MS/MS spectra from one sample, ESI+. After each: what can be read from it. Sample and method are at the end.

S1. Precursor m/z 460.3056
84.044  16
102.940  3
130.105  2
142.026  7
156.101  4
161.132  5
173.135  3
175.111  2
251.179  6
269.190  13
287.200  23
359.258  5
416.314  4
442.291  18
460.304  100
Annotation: Ion formula probably C27H42NO5+. Confidence 0.90. RT = 3.8 min.
Chance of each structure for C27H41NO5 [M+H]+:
- CC1C2C(CC3C4CC=C5CC(O)CCC5(C)C4CC(O)C32C)OC12CCC(C(=O)O)CN2: 0.10
- other: 0.90
Peak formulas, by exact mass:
- 460.304: C27H42NO5+ precursor
- 359.258: C23H35O3+
- 287.200: C19H27O2+
- 269.190: C19H25O+
- 251.179: C19H23+
- 175.111: C12H15O+
- 161.132: C12H17+
- 156.101: C8H14NO2+
- 142.026: C6H6O4+•
- 84.044: C4H6NO+

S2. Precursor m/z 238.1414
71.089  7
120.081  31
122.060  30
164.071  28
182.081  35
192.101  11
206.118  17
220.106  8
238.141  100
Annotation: Ion formula C11H21NNaO3+; adduct and structure open. Another ion of the same compound would help confirm this. RT = 2.9 min

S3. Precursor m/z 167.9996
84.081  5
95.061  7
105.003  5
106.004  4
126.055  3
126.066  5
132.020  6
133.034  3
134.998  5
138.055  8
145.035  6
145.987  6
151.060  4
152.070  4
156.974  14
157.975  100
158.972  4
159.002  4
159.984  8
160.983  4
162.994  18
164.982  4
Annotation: No confident match or formula. RT = 0.3 min

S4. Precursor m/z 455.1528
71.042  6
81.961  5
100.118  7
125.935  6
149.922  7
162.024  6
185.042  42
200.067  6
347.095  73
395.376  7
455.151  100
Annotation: Ion formula probably C19H28NaO11+. Confidence 0.66. RT = 2.3 min.
Chance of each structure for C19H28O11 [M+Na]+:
- OCC1OC(OC2C(CO)OC(OCc3ccccc3)C(O)C2O)C(O)C(O)C1O: 0.12
- other: 0.88
Peak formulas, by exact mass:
- 455.151: C19H28NaO11+ precursor
- 347.095: C12H20NaO10+
- 185.042: C6H10NaO5+

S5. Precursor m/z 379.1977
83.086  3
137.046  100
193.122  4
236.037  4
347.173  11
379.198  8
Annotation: Fragments with one fitting formula: 137.046 C5H5N4O+. Tentative formulas, best first: C18H27N4O5+ 0.11. RT = 3.5 min

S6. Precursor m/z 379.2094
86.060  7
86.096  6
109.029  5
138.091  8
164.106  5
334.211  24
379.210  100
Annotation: Fragments with one fitting formula: 138.091 C8H12NO+, 86.096 C5H12N+, 86.060 C4H8NO+. Commonly read as 86.096 (leucine or isoleucine immonium), though other structures fit. RT = 2.8 min

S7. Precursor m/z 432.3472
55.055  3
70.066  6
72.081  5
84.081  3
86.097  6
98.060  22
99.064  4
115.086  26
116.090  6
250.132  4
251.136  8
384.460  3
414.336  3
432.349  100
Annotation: Ion formula probably C27H46NO3+. RT = 3.0 min

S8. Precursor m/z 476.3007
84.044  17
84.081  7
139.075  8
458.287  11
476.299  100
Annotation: Ion formula probably C27H42NO6+. Confidence 0.72. RT = 3.5 min.
Peak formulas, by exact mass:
- 476.299: C27H42NO6+ precursor
- 139.075: C8H11O2+
- 84.081: C5H10N+
- 84.044: C4H6NO+

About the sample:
Source given for the study: environmental samples
Acquired on: Q Exactive
Run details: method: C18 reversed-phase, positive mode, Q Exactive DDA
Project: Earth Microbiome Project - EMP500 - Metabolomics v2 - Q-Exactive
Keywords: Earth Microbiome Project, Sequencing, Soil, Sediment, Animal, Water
